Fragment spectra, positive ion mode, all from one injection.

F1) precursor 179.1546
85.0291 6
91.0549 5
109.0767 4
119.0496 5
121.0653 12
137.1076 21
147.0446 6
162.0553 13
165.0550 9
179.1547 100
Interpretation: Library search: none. No formula scored well. Neutral losses: C3H6 to 137.1076. Fragments with one fitting formula: 137.1076 C8H13N2+, 109.0767 C6H9N2+, 91.0549 C7H7+. Possible markers: 91.0549 (benzyl or tropylium). tR 5.8 min.

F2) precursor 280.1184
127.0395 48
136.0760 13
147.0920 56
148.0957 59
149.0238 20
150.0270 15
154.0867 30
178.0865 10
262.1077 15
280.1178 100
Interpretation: Likely formula C14H17NO5 ([M+H]+, ion C14H18NO5+). tR 5.9 min.
Fragment ions: 127.0395 C6H7O3+; 136.0760 C8H10NO+; 149.0238 C8H5O3+; 154.0867 C8H12NO2+; 178.0865 C10H12NO2+; 262.1077 C14H16NO4+ loss of H2O; 280.1178 C14H18NO5+ (precursor)

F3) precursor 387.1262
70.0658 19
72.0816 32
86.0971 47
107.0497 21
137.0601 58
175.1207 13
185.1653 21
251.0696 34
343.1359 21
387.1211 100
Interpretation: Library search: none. No formula scored well. Fragments with one fitting formula: 107.0497 C7H7O+, 86.0971 C5H12N+, 72.0816 C4H10N+, 70.0658 C4H8N+. Possible markers: 86.0971 (leucine or isoleucine immonium), 70.0658 (proline immonium). tR 5.9 min.

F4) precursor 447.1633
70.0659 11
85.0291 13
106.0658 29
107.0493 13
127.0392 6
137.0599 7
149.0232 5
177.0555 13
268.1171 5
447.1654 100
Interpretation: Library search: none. No formula scored well. Fragments with one fitting formula: 127.0392 C6H7O3+, 107.0493 C7H7O+, 106.0658 C7H8N+, 85.0291 C4H5O2+, 70.0659 C4H8N+. Possible markers: 70.0659 (proline immonium). tR 5.9 min.

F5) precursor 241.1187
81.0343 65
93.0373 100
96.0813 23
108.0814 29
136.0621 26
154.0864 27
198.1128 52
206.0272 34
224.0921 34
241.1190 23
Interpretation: Best ion formula, uncertain: C11H17N2O4+. tR 6.0 min.
Fragment ions: 81.0343 C5H5O+; 96.0813 C6H10N+; 108.0814 C7H10N+; 136.0621 C4H10NO4+; 154.0864 C8H12NO2+ loss of C3H5NO2; 198.1128 C10H16NO3+ loss of HNCO; 224.0921 C11H14NO4+ loss of NH3; 241.1190 C11H17N2O4+ (precursor)

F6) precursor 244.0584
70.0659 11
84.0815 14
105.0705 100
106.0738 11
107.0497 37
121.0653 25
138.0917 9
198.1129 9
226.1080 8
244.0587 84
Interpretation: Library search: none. Tentative formulas, best first: C6H15NO7P+, score 0.45. Fragments with one fitting formula: 121.0653 C8H9O+, 107.0497 C7H7O+, 105.0705 C8H9+, 84.0815 C5H10N+, 70.0659 C4H8N+. tR 6.0 min.

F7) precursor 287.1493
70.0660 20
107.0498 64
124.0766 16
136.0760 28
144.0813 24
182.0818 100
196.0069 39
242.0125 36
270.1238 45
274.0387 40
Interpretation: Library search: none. No formula scored well. Neutral losses: NH3 to 270.1238. Fragments with one fitting formula: 144.0813 C10H10N+, 136.0760 C8H10NO+, 124.0766 C7H10NO+, 107.0498 C7H7O+. Possible markers: 136.0760 (tyrosine immonium). tR 6.0 min.

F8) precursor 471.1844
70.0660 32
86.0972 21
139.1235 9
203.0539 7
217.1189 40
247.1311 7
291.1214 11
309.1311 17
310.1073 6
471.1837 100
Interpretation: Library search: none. No formula scored well. Neutral losses: C6H12O6 to 291.1214. Fragments with one fitting formula: 139.1235 C8H15N2+, 86.0972 C5H12N+. Possible markers: 86.0972 (leucine or isoleucine immonium). tR 6.0 min.

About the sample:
Species: Cyrtopodium glutiniferum
Acquired on: Q Exactive Plus
Preparation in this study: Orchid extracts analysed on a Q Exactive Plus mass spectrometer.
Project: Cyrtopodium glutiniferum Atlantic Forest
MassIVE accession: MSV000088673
